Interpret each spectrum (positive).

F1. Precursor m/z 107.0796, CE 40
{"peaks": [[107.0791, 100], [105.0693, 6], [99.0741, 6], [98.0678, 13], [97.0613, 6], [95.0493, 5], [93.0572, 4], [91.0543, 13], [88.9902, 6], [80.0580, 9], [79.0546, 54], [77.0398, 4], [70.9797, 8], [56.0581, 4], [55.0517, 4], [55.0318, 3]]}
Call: No confident match or formula. The spectrum may be mixed. It comes off at 1.5 min.

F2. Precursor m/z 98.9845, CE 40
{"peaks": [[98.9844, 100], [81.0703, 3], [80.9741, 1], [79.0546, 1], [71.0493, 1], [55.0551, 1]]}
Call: Ion formula H4O4P+; adduct and structure open. Possibly formed in the source. It comes off at 1.5 min.

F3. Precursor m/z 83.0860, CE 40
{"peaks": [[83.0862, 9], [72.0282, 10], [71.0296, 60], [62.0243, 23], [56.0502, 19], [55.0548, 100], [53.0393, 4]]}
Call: Losses from the precursor: C2H4 to 55.0548. Small ions: 55.0548 C4H7+. The spectrum may be mixed. It comes off at 1.5 min.

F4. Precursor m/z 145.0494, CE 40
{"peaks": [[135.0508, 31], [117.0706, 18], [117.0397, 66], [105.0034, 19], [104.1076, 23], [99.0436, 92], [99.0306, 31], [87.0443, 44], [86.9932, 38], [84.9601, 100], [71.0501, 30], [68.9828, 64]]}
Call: Ion formula C6H9O4+; adduct and structure open. Much of the strong signal is not assigned to this ion. The spectrum may be mixed. It comes off at 1.5 min.

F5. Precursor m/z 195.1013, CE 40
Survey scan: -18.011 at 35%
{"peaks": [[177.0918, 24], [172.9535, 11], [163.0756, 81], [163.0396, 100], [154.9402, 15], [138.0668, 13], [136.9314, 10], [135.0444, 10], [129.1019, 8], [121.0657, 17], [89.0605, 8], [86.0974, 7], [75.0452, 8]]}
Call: Likely formula C11H14O3 ([M+H]+, ion C11H15O3+). It comes off at 1.5 min.

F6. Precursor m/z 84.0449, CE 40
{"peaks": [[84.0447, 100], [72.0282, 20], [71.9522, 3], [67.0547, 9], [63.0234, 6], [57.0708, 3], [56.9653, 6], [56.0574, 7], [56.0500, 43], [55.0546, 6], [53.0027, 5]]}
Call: Likely formula C4H5NO ([M+H]+, ion C4H6NO+). The spectrum may be mixed. It comes off at 1.5 min.

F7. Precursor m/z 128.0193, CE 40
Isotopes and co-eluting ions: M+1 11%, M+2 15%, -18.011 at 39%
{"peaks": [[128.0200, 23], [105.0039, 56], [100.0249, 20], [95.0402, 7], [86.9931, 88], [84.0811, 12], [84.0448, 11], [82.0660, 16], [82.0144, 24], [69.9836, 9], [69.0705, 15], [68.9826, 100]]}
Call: Reads as magnesium adduct ion (MgC3H6NO3+). It comes off at 1.5 min.

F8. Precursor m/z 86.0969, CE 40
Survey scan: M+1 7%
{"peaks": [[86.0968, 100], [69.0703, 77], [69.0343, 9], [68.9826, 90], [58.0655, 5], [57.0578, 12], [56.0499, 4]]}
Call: Likely formula C5H11N ([M+H]+, ion C5H12N+). It comes off at 1.5 min.

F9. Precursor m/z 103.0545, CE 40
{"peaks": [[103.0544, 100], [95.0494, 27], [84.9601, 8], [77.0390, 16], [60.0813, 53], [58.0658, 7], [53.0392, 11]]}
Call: Ion formula C8H7+; adduct and structure open. A better scan would help confirm this. The spectrum may be mixed. It comes off at 1.5 min.

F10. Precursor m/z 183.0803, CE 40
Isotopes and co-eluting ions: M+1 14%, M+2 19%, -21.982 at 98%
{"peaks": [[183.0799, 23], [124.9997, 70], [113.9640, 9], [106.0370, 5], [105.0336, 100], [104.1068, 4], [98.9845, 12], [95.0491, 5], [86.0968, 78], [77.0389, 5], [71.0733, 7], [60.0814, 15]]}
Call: Losses from the precursor: C6H6 to 105.0336. Small ions: 86.0968 C5H12N+, 77.0389 C6H5+, 60.0814 C3H10N+. Often a marker: 86.0968 (leucine or isoleucine immonium); isomers are possible. It comes off at 1.5 min.

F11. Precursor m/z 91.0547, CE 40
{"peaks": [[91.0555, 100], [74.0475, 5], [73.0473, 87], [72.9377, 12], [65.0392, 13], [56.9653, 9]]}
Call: Likely siloxane background ion. The spectrum may be mixed. It comes off at 1.5 min.

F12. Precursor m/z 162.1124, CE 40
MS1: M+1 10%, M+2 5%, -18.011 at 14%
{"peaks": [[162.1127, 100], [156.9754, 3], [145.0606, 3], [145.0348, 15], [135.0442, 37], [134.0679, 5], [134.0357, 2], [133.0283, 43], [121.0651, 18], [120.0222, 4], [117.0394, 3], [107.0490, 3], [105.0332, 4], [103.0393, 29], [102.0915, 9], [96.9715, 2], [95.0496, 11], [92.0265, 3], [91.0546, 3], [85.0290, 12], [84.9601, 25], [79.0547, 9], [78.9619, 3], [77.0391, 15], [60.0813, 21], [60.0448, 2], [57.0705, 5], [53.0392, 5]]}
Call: Ion formula C7H16NO3+; adduct and structure open. It comes off at 1.5 min.

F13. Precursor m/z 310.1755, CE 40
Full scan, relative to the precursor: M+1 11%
{"peaks": [[310.1749, 47, "C15H24N3O4+ (precursor)"], [303.0878, 7], [303.0240, 6], [293.1200, 4], [292.1332, 4], [214.1181, 8, "C9H16N3O3+ (C6H8O lost)"], [213.1228, 52, "C10H17N2O3+ (C5H7NO lost)"], [195.1135, 9, "C10H15N2O2+"], [136.0760, 5, "C8H10NO+"], [126.0551, 10, "C6H8NO2+"], [116.0714, 14, "C5H10NO2+"], [98.0607, 10, "C5H8NO+"], [84.0448, 6, "C4H6NO+"], [71.0696, 5], [70.0656, 100, "C4H8N+"]]}
Call: [M+H]+ of C15H23N3O4; probably Pro-Pro-Pro, O=C(O)C1CCCN1C(=O)C1CCCN1C(=O)C1CCCN1 or a near isomer. Likely class: Polypeptides. It comes off at 1.5 min.
Ranked candidates for C15H23N3O4 [M+H]+: Pro-Pro-Pro, O=C(O)C1CCCN1C(=O)C1CCCN1C(=O)C1CCCN1 0.78; not listed 0.22

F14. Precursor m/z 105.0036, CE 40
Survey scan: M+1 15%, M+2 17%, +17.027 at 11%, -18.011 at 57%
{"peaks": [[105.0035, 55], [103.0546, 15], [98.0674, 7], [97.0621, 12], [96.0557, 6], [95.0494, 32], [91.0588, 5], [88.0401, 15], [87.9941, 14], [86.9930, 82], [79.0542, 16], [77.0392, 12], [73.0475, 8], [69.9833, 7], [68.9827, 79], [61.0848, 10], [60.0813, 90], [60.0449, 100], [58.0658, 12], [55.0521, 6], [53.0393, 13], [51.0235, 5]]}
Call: Losses from the precursor: H2O to 86.9930, 2 H2O to 68.9827. It comes off at 1.5 min.

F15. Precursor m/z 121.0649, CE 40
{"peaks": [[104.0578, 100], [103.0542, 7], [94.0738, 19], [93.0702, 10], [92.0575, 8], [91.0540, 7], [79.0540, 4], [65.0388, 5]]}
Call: Ion formula C8H9O+; adduct and structure open. The spectrum may be mixed. It comes off at 1.5 min.

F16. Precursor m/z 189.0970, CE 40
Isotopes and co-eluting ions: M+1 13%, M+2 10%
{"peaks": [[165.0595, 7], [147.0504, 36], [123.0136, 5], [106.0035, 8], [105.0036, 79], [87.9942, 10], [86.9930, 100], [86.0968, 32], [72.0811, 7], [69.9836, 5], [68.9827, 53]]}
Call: Losses from the precursor: C3H6 to 147.0504. It comes off at 1.5 min.

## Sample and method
Source: Homo sapiens
Mass spectrometer: Thermo Q Exactive HF-X Orbitrap
Sample: strain: SNU-668 Erastin-resistant; genotype: ESRP1 knockdown (shRNA); material: gastric cancer cells; method: positive ion mode; chromatography: Reversed phase; ACQUITY UPLC HSS T3 (100 x 2.1 mm, 1.8 µm); treatment: Knockout
Project: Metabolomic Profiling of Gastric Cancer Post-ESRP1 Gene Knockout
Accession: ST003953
